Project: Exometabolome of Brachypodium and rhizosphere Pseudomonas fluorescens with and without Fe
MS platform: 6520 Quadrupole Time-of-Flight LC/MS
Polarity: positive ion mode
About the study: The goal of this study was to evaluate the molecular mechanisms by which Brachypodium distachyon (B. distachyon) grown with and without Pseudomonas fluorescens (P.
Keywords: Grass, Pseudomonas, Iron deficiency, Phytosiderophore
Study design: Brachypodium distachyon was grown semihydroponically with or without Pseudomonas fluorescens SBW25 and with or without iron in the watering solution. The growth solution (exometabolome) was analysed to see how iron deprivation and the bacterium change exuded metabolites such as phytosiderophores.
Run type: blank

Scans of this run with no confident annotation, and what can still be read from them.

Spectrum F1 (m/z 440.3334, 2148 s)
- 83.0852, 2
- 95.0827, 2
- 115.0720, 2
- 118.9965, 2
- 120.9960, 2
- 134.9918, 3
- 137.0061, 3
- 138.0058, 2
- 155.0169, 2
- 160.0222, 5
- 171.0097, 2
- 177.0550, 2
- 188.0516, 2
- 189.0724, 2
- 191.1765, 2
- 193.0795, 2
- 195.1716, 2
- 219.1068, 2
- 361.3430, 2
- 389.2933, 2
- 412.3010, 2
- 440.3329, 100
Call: Tentative composition C25H46NO5+.

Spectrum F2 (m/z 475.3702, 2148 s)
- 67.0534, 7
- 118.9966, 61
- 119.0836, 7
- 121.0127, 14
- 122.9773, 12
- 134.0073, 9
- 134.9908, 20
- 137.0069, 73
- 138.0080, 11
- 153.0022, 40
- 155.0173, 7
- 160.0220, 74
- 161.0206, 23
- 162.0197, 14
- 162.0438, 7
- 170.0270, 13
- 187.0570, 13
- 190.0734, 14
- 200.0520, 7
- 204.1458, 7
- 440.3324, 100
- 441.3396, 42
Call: Losses from the precursor: H2O + NH3 to 440.3324. Fragments with one fitting formula: 67.0534 C5H7+. No confident formula. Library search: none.

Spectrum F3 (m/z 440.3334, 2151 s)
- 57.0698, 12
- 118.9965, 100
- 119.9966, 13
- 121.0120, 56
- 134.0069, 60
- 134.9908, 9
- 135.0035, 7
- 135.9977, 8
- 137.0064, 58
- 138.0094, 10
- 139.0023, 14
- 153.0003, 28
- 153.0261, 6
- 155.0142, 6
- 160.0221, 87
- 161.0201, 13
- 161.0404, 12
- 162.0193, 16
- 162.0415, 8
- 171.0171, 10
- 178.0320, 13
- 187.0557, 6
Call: Fragments with one fitting formula: 57.0698 C4H9+. No confident formula. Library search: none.

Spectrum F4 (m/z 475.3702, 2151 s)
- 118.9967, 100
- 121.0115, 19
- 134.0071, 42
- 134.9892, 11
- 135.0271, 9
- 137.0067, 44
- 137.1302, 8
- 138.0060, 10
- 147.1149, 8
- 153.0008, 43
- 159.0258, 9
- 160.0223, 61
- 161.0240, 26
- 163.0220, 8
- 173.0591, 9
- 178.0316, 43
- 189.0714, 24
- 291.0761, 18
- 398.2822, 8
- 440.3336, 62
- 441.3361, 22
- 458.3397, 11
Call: Losses from the precursor: H2O + NH3 to 440.3336. Fragments with one fitting formula: 147.1149 C11H15+. No confident formula. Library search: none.

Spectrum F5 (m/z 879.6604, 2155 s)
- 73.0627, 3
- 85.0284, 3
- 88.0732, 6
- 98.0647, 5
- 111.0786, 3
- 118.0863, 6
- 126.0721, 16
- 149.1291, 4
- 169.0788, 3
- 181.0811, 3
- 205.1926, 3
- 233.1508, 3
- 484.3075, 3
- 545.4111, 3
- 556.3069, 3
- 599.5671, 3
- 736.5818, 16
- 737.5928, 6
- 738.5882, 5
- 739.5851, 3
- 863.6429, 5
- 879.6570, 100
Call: Fragments with one fitting formula: 118.0863 C5H12NO2+, 85.0284 C4H5O2+. No confident formula. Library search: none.

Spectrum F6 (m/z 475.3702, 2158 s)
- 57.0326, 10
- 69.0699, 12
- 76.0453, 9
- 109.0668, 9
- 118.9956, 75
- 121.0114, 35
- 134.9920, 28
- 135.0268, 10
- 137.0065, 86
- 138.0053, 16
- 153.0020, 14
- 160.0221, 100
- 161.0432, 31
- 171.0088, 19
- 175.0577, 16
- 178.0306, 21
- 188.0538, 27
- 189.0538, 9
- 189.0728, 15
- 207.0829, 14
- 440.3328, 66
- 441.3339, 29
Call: Losses from the precursor: H2O + NH3 to 440.3328. Fragments with one fitting formula: 69.0699 C5H9+, 57.0326 C3H5O+. No confident formula. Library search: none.

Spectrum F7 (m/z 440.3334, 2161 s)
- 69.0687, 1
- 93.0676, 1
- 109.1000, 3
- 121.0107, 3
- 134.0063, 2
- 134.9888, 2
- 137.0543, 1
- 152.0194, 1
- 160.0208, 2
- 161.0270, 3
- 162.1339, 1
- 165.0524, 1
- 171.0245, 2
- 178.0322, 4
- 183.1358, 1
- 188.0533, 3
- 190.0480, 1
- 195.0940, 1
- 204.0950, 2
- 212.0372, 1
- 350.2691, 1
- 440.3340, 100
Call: Fragments with one fitting formula: 109.1000 C8H13+, 69.0687 C5H9+. No confident formula. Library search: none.

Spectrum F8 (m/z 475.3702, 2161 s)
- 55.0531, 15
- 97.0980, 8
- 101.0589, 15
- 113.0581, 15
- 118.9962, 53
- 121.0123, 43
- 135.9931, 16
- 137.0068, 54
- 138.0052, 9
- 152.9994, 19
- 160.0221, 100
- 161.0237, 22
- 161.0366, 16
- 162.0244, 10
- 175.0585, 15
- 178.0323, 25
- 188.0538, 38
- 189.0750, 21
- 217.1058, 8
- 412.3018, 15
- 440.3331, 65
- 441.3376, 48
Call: Losses from the precursor: H2O + NH3 to 440.3331. Fragments with one fitting formula: 55.0531 C4H7+. No confident formula. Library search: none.

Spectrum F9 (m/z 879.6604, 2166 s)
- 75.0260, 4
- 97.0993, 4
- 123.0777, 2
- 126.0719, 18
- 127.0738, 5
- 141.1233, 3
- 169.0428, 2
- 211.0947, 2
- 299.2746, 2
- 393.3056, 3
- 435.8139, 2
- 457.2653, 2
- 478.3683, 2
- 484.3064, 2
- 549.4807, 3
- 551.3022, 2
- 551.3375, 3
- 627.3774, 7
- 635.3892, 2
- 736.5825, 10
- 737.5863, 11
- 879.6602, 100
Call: Fragments with one fitting formula: 97.0993 C7H13+. No confident formula. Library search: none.

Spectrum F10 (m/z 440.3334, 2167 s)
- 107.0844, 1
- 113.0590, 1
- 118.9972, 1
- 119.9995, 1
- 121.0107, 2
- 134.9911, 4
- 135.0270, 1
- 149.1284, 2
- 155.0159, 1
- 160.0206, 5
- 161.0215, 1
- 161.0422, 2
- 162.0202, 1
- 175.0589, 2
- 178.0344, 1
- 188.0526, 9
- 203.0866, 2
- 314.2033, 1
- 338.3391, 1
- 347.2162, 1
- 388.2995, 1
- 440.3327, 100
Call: Tentative composition C25H46NO5+.

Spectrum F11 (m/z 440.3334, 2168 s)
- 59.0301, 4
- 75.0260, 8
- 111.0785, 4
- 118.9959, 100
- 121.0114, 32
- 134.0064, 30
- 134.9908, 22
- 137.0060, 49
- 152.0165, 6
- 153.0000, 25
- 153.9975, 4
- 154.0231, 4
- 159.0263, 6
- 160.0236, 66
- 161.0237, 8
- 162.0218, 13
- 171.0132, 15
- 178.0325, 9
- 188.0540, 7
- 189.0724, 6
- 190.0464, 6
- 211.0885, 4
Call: Tentative composition C25H46NO5+. The call may need more than this one scan.
Fragment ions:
- 188.0540: C7H10NO5+
- 160.0236: C5H6NO5+
- 121.0114: C3H5O5+
- 118.9959: C3H3O5+

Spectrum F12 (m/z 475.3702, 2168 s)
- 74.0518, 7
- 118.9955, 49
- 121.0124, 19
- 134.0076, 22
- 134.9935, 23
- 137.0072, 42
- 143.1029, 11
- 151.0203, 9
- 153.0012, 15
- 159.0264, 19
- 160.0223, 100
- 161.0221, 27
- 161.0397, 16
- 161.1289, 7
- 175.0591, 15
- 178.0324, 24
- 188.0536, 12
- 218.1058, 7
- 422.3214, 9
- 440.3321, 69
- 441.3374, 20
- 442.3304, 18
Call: Losses from the precursor: H2O + NH3 to 440.3321. No confident formula. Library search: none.

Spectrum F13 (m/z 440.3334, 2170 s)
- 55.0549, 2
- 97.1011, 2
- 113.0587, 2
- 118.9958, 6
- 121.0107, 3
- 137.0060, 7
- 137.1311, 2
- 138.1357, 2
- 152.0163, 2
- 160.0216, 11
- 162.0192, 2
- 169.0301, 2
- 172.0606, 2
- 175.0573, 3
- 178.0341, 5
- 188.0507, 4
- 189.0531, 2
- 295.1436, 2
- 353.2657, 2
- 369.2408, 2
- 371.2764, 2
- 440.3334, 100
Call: Fragments with one fitting formula: 137.1311 C10H17+, 97.1011 C7H13+. No confident formula. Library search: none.

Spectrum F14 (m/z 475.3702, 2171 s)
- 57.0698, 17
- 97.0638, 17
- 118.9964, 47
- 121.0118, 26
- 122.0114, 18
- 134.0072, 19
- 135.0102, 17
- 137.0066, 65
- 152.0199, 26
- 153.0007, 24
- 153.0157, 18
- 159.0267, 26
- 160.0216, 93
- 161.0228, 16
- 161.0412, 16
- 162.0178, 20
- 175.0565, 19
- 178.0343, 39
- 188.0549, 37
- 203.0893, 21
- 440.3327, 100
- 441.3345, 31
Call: Losses from the precursor: H2O + NH3 to 440.3327. Fragments with one fitting formula: 57.0698 C4H9+. No confident formula. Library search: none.

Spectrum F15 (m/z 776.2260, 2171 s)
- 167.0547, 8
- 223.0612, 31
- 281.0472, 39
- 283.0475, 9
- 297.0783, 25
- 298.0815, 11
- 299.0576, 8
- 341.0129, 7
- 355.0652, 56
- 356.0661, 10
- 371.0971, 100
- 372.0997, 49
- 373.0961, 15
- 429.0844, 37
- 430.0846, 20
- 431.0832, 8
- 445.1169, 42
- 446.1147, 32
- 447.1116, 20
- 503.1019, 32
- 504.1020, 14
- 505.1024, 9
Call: Reads as siloxane background ion. A better scan would help confirm this.

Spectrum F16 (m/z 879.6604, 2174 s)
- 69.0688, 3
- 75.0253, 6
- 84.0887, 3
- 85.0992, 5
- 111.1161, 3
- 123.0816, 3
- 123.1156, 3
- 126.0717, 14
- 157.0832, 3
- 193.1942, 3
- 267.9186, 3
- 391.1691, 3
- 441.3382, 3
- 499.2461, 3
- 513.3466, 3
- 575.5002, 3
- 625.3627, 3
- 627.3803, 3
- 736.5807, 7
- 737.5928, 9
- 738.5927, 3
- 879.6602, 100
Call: Fragments with one fitting formula: 123.1156 C9H15+, 111.1161 C8H15+, 69.0688 C5H9+. No confident formula. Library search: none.

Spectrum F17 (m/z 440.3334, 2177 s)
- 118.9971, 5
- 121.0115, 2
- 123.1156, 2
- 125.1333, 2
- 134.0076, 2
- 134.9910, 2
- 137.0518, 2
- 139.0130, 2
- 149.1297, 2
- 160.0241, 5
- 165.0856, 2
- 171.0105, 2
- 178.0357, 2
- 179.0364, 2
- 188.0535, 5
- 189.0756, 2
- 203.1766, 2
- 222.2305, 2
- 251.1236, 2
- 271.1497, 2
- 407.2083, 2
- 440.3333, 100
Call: Fragments with one fitting formula: 123.1156 C9H15+. No confident formula. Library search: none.

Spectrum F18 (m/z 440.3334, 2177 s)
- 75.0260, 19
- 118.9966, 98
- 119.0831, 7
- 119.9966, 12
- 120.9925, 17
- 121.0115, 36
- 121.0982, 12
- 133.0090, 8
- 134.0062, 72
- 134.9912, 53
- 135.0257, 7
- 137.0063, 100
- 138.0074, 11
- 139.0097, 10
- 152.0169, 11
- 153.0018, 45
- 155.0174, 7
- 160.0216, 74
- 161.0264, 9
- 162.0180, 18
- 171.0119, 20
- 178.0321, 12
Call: No confident formula. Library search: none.

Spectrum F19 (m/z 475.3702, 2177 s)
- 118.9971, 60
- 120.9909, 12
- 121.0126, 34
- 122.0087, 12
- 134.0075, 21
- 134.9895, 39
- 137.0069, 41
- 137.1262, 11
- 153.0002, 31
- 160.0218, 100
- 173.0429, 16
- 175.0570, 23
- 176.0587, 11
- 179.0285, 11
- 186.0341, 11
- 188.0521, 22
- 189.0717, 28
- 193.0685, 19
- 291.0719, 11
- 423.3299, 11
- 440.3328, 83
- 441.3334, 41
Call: Losses from the precursor: H2O + NH3 to 440.3328. No confident formula. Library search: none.

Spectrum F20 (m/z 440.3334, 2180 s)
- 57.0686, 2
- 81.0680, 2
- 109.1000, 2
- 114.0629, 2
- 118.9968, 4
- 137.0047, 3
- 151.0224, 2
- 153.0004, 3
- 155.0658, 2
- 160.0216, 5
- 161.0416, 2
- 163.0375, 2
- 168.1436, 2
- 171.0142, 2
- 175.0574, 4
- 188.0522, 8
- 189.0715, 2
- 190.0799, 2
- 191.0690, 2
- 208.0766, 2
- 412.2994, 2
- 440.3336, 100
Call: Tentative composition C25H46NO5+. A better scan would help confirm this.

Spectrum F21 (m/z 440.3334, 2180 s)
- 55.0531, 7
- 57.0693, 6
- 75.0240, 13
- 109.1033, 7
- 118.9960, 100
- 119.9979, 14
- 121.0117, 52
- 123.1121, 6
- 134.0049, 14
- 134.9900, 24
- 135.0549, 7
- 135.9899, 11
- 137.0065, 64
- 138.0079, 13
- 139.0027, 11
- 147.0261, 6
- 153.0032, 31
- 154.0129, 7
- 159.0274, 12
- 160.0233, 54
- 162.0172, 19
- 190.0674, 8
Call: Tentative composition C25H46NO5+. A better scan would help confirm this.
Fragment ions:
- 160.0233: C5H6NO5+
- 159.0274: C6H7O5+
- 154.0129: C6H4NO4+
- 121.0117: C3H5O5+
- 118.9960: C3H3O5+
- 57.0693: C4H9+
- 55.0531: C4H7+

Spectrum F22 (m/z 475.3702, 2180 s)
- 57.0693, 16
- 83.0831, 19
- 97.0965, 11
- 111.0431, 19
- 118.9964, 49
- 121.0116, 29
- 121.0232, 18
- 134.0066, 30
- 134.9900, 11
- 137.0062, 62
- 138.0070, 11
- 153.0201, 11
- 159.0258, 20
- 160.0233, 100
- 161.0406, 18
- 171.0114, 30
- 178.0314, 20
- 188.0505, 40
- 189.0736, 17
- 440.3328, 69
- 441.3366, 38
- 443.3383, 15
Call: Losses from the precursor: H2O + NH3 to 440.3328. Fragments with one fitting formula: 57.0693 C4H9+. No confident formula. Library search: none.
